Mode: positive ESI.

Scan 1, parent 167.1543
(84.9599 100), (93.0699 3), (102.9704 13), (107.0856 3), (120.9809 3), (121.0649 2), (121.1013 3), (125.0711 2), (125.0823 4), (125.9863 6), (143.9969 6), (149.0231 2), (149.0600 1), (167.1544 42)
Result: Tentative composition C10H19N2+. The call may need more than this one scan. Much of the strong signal is not assigned to this ion. Elutes at 0.5 min.

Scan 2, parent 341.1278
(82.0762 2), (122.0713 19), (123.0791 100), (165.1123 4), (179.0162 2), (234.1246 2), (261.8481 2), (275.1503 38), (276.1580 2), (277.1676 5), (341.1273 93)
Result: Small ions: 122.0713 C6H8N3+. Tentative formulas, best first: C14H21N4O4S+ (84% of fragment height). Elutes at 3.3 min.

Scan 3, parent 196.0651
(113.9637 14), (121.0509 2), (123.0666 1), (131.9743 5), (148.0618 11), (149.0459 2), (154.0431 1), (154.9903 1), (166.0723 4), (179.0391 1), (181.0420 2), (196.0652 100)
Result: Ion C7H10N5S+, likely [M+H]+ of C7H9N5S; structure open. Elutes at 3.7 min.

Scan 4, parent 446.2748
(82.9052 4), (95.0855 8) "C7H11+", (107.0853 8) "C8H11+", (109.1015 5) "C8H13+", (137.0960 6) "C9H13O+", (149.0962 11) "C10H13O+", (167.1065 5) "C10H15O2+", (226.1443 12) "C12H20NO3+", (241.1356 5), (244.1548 16) "C12H22NO4+", (345.8296 5), (392.2460 8), (428.2668 5), (446.2747 100) "precursor"
Result: Tentative composition C22H40NO8+. This scan alone may not settle the call. Elutes at 4.1 min.

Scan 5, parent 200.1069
(88.9685 8), (90.9478 2), (103.0541 2), (105.0699 100) "C8H9+", (107.9505 4), (114.9714 4), (125.9610 4), (128.9508 25), (135.9454 8), (146.9612 12), (153.9561 4), (158.9615 9), (176.9711 2), (200.1070 76) "precursor"
Result: Tentative composition C13H14NO+. Elutes at 4.3 min.
Structure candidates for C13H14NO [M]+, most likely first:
  18% 1-[(3-methylphenyl)methyl]pyridin-1-ium-3-ol, Cc1cccc(C[n+]2cccc(O)c2)c1
  14% 1-(2-phenylethyl)pyridin-1-ium-3-ol, Oc1ccc[n+](CCc2ccccc2)c1
  6% 1-[(2-methylphenyl)methyl]pyridin-1-ium-3-ol, Cc1ccccc1C[n+]1cccc(O)c1
  62% other

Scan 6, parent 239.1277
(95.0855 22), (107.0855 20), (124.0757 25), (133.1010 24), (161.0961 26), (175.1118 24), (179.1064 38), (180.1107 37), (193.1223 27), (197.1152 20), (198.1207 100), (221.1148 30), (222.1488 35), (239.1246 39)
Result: Ion C13H19O4+, likely [M+H]+ of C13H18O4; structure open. Elutes at 4.6 min.

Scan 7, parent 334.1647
(95.0492 5) "C6H7O+", (220.0976 12) "C12H14NO3+", (270.1514 6), (272.1651 6) "C17H22NO2+", (281.1381 5) "C15H21O5+", (288.1588 24) "C17H22NO3+", (293.1496 28), (298.1452 11), (306.1693 6) "C17H24NO4+", (316.1168 5), (316.1547 99) "C18H22NO4+", (316.1911 18), (317.1487 7), (334.1665 100) "precursor"
Result: Ion C18H24NO5+, likely [M+H]+ of C18H23NO5; structure open. Elutes at 4.6 min.

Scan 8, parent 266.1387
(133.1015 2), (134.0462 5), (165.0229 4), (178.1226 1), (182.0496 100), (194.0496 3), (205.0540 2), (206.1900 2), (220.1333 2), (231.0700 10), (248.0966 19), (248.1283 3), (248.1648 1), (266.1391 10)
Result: Composition C14H20NO4+; not identified further. This scan alone may not settle the call. Much of the strong signal is not assigned to this ion. Elutes at 4.7 min.

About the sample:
Source given for the study: environmental samples
Mass spectrometer: Q Exactive
Preparation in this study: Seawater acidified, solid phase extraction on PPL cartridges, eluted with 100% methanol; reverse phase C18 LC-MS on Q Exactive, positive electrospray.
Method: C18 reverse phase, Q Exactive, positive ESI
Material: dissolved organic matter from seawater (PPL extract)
Extract: solid phase extraction (PPL), methanol
Setting: oxycline
Study: Lab ETNP 2017 and 2018
MassIVE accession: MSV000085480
